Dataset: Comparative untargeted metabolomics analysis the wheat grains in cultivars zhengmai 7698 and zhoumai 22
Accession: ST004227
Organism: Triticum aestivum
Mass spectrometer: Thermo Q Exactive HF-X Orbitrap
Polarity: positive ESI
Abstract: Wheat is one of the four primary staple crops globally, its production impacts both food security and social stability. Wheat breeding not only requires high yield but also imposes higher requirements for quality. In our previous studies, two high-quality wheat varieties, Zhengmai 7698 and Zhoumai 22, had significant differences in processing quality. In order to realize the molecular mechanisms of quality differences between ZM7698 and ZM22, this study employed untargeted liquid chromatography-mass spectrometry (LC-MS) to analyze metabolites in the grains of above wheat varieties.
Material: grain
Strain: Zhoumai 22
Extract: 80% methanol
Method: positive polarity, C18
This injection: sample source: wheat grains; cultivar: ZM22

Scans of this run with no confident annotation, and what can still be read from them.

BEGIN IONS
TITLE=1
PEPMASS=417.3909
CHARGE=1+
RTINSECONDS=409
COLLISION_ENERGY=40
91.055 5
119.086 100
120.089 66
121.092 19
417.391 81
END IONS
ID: Low-mass fragments fit 119.086 C9H11+. The spectrum may be mixed.

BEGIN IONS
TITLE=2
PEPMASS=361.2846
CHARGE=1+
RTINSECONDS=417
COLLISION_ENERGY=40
70.066 30 C4H8N+
72.081 64 C4H10N+
91.055 43 C7H7+
105.070 31 C8H9+
119.086 30 C9H11+
185.096 35 C13H13O+
255.174 100
333.138 28
343.274 35
361.285 82 precursor
END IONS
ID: Ion formula probably C22H37N2O2+. This spectrum alone may not be enough to confirm it. Confidence 0.79.

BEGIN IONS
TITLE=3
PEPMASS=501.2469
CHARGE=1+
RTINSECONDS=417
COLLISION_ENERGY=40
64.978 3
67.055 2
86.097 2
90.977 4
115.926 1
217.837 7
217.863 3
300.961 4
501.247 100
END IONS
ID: Low-mass fragments fit 86.097 C5H12N+, 67.055 C5H7+. Possible markers: 86.097 (leucine or isoleucine immonium).

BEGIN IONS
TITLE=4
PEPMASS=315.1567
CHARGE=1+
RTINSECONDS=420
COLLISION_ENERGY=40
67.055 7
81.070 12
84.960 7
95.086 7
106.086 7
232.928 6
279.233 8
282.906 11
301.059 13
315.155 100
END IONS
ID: Low-mass fragments fit 106.086 C4H12NO2+, 95.086 C7H11+, 81.070 C6H9+, 67.055 C5H7+. The spectrum may be mixed.

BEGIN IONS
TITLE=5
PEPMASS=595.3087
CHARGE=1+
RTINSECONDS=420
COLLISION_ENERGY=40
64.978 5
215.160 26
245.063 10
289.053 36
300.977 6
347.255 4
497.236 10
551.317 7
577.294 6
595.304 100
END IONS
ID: Unassigned.

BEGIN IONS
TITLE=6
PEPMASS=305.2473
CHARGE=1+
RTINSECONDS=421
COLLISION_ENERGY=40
67.055 25 C5H7+
69.071 29 C5H9+
81.071 37 C6H9+
88.076 53
95.050 37 C6H7O+
95.086 25 C7H11+
98.061 32
109.065 68 C7H9O+
257.267 100
305.250 47 precursor
END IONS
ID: Ion formula C20H33O2+; adduct and structure open. Confidence 1.00. The spectrum may be mixed.

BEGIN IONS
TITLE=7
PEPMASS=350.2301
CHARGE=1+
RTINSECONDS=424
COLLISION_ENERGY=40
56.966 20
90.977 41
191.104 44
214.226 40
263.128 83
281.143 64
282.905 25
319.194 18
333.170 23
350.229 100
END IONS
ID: No annotation. The spectrum may be mixed.

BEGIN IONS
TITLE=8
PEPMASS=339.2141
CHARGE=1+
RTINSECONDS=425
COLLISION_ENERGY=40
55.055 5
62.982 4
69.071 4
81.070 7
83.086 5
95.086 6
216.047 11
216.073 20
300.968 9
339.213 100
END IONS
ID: Low-mass fragments fit 95.086 C7H11+, 83.086 C6H11+, 81.070 C6H9+, 69.071 C5H9+, 55.055 C4H7+. The spectrum may be mixed.

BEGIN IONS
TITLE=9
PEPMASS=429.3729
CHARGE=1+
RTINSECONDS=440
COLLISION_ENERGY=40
69.071 10 C5H9+
73.047 7
81.071 18 C6H9+
95.086 15 C7H11+
107.085 8 C8H11+
175.111 7 C12H15O+
215.267 20
359.027 8
411.358 7
429.371 100 precursor
END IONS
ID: C29H49O2+; most likely C29H48O2 as [M+H]+. No structure assigned. Class: Steroids and steroid derivatives. Confidence 0.92.
Candidates for C29H48O2 [M+H]+, with the chance of each: 46% CCC(CCC(C)C1CCC2C3C(=O)C=C4CC(O)CCC4(C)C3CCC12C)C(C)C | 8% Stigmastane-3,6-dione, CCC(CCC(C)C1CCC2C3CC(=O)C4CC(=O)CCC4(C)C3CCC12C)C(C)C | 4% CCC(CCC(C)C1CCC2C3C(C=O)=C4CC(O)CCC4(C)C3CCC12C)C(C)C | 3% CCC(CCC(C)C1CCC2C3C(=O)C(=O)C4CCCCC4(C)C3CCC12C)C(C)C | 39% none of these

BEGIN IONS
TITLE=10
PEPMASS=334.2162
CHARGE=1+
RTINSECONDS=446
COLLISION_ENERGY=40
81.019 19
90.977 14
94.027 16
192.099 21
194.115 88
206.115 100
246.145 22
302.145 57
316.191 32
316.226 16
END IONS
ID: Not annotated. The spectrum may be mixed.

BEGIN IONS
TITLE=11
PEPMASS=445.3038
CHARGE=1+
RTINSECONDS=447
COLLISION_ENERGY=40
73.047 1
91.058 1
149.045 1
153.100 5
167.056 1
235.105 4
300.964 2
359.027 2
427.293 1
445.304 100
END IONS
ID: Mass differences fit H2O to 427.293. Low-mass fragments fit 149.045 C5H9O5+.

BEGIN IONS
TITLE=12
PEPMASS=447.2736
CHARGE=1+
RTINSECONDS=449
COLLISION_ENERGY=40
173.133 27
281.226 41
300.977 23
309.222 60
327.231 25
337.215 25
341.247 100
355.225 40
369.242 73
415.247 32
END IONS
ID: Low-mass fragments fit 173.133 C13H17+. The spectrum may be mixed.

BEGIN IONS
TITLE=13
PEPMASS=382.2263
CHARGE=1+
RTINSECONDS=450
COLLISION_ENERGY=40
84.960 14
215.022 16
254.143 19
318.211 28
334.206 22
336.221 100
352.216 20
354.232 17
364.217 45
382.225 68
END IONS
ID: Reads as calcium adduct ion (CaC16H39N2O3Cl+). Confidence 0.51.

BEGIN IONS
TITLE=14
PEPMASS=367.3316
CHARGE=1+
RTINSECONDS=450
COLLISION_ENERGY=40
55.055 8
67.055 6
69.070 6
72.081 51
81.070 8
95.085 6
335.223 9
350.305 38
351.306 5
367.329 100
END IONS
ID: Candidate ion formulas, none certain: C22H43N2O2+ 0.97. The first would be C22H42N2O2 as [M+H]+. Under C22H43N2O2+: main product ions: 350.305 C22H40NO2+, 95.085 C7H11+, 81.070 C6H9+, 72.081 C4H10N+, 69.070 C5H9+, 67.055 C5H7+, 55.055 C4H7+. Mass differences fit NH3 to 350.305. The spectrum may be mixed.

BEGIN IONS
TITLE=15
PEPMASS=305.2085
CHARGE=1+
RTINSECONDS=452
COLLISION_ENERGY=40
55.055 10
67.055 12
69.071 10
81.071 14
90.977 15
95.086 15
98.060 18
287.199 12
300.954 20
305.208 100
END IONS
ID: Mass differences fit H2O to 287.199. Low-mass fragments fit 98.060 C5H8NO+, 95.086 C7H11+, 81.071 C6H9+, 69.071 C5H9+, 67.055 C5H7+, 55.055 C4H7+.

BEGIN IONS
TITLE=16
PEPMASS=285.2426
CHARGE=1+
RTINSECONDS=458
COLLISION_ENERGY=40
67.055 19 C5H7+
69.071 34 C5H9+
71.086 17 C5H11+
81.070 33 C6H9+
83.086 23 C6H11+
95.086 38 C7H11+
97.102 21 C7H13+
109.101 25 C8H13+
215.114 41
271.227 100 C16H31O3+ (CH2 lost)
END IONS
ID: C17H33O3+; most likely C17H32O3 as [M+H]+. No structure assigned. Confidence 0.89.
Candidates for C17H32O3 [M+H]+, with the chance of each: 10% methyl 12-oxohexadecanoate, CCCCC(=O)CCCCCCCCCCC(=O)OC | 3% methyl 11-oxohexadecanoate, CCCCCC(=O)CCCCCCCCCC(=O)OC | 87% none of these

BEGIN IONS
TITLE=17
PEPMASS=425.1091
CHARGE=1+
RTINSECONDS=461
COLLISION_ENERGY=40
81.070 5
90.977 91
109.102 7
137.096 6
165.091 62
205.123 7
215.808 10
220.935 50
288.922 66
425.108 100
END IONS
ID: Low-mass fragments fit 109.102 C8H13+, 81.070 C6H9+. The spectrum may be mixed.

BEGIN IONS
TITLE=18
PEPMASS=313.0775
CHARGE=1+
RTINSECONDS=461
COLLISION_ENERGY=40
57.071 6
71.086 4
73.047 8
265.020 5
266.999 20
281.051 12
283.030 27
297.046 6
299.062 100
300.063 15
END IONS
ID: Mass differences fit CH4O to 281.051. Low-mass fragments fit 57.071 C4H9+.

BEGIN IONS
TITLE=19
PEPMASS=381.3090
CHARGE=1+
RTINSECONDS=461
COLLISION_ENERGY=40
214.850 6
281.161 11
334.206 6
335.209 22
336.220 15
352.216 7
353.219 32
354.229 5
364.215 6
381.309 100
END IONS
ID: Unknown. The spectrum may be mixed.

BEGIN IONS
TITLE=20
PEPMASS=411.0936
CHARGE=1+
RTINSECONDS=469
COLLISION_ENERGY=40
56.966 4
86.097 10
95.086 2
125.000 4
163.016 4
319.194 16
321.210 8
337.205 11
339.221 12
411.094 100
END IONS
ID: Low-mass fragments fit 95.086 C7H11+, 86.097 C5H12N+.

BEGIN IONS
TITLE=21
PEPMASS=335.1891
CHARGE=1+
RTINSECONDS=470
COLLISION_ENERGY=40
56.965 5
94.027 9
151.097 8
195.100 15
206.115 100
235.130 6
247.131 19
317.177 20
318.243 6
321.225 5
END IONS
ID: Candidate ion formulas, none certain: C16H31O5S+ 0.09. Low-mass fragments fit 151.097 C6H15O4+. The spectrum may be mixed.

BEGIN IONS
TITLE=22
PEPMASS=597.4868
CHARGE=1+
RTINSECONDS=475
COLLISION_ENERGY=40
67.055 100 C5H7+
69.071 29 C5H9+
79.055 73 C6H7+
81.070 98 C6H9+
93.070 58 C7H9+
95.086 77 C7H11+
105.070 29 C8H9+
107.086 41 C8H11+
121.101 31 C9H13+
214.249 58
END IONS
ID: Ion formula probably C39H65O4+. The spectrum may be mixed.

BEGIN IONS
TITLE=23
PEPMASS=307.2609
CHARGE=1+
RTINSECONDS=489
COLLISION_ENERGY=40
55.055 5 C4H7+
67.055 9 C5H7+
69.071 7 C5H9+
81.070 10 C6H9+
83.086 6 C6H11+
90.977 5
95.086 11 C7H11+
98.061 6
109.101 5 C8H13+
307.262 100 precursor
END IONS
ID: Ion formula probably C18H36NaO2+. Confidence 0.68. The spectrum may be mixed.
Candidates for C18H36O2 [M+Na]+, with the chance of each: 25% ethyl hexadecanoate, CCCCCCCCCCCCCCCC(=O)OCC | 75% none of these

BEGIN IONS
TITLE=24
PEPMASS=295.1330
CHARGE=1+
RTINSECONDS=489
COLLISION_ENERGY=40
90.977 23
158.964 11
206.109 10 C16H14+•
215.819 22
249.128 25 C18H17O+ (CH2O2 lost)
252.078 13 C16H12O3+•
262.099 9 C18H14O2+•
266.095 8 C17H14O3+•
277.122 37 C19H17O2+ (H2O lost)
295.134 100 precursor
END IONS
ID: Tentatively Tanshinone Iia, Cc1coc2c1C(=O)C(=O)c1c-2ccc2c1CCCC2(C)C or a related isomer (C19H18O3, [M+H]+). Class: Prenol lipids. Confidence 0.60. The spectrum may be mixed.
Candidates for C19H18O3 [M+H]+, with the chance of each: 39% Tanshinone Iia, Cc1coc2c1C(=O)C(=O)c1c-2ccc2c1CCCC2(C)C | 15% 1,2-Didehydrocryptotanshinone, CC1COC2=C1C(=O)C(=O)c1c2ccc2c1C=CCC2(C)C | 46% none of these

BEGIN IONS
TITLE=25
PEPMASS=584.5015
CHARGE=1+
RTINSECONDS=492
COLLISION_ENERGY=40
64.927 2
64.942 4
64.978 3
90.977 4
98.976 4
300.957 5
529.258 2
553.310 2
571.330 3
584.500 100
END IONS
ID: Reads as inorganic or metal-containing ion. Confidence 0.65.

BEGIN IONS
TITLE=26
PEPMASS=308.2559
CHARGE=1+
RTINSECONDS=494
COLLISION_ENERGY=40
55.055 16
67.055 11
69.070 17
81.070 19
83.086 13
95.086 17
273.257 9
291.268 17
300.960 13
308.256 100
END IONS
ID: Low-mass fragments fit 95.086 C7H11+, 83.086 C6H11+, 81.070 C6H9+, 69.070 C5H9+, 67.055 C5H7+, 55.055 C4H7+. The spectrum may be mixed.

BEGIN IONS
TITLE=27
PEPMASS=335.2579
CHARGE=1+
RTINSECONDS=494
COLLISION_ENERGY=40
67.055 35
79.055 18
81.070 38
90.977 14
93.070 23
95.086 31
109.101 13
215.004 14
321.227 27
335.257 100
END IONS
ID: Low-mass fragments fit 109.101 C8H13+, 95.086 C7H11+, 93.070 C7H9+, 81.070 C6H9+, 79.055 C6H7+, 67.055 C5H7+. The spectrum may be mixed.

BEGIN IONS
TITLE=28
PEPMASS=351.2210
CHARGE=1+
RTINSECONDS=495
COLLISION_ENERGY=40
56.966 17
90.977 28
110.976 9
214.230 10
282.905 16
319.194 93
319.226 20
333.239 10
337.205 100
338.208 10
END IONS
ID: Candidate ion formulas, none certain: C17H35O5S+ 0.12. The spectrum may be mixed.

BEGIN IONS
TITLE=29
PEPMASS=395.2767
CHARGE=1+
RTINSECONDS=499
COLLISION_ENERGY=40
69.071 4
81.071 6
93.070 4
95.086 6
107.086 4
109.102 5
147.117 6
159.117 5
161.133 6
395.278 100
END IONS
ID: Candidate ion formulas, none certain: C21H40NaO5+ 0.14. Low-mass fragments fit 161.133 C12H17+, 159.117 C12H15+, 147.117 C11H15+, 109.102 C8H13+, 107.086 C8H11+, 95.086 C7H11+, 93.070 C7H9+, 81.071 C6H9+, 69.071 C5H9+.

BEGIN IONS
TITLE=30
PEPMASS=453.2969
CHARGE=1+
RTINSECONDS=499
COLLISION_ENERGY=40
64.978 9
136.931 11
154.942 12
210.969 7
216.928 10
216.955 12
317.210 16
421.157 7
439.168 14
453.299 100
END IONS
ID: No annotation. The spectrum may be mixed.

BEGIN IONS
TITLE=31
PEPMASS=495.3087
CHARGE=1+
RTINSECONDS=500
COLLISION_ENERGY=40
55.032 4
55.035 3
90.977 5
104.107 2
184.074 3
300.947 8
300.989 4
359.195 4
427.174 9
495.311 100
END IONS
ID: Low-mass fragments fit 104.107 C5H14NO+. Possible markers: 104.107 (choline).

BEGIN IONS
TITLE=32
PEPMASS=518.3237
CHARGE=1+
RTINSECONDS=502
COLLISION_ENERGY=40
60.082 5 C3H10N+
86.097 22 C5H12N+
104.107 8 C5H14NO+
125.000 18 C2H6O4P+
184.073 100 C5H15NO4P+
518.318 9
END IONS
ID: C26H49NO7P+; most likely C26H48NO7P as [M+H]+. No structure assigned. Class: Glycerophospholipids. Confidence 0.78.

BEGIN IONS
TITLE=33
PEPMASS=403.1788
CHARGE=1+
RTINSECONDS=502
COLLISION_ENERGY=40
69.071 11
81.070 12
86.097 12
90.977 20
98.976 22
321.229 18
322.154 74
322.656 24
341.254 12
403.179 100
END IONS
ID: Low-mass fragments fit 86.097 C5H12N+, 81.070 C6H9+, 69.071 C5H9+. Possible markers: 86.097 (leucine or isoleucine immonium).

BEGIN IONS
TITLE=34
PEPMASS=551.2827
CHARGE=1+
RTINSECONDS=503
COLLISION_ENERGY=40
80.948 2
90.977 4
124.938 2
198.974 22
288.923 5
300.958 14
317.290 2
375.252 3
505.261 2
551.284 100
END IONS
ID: Mass differences fit C6H8O6 to 375.252.
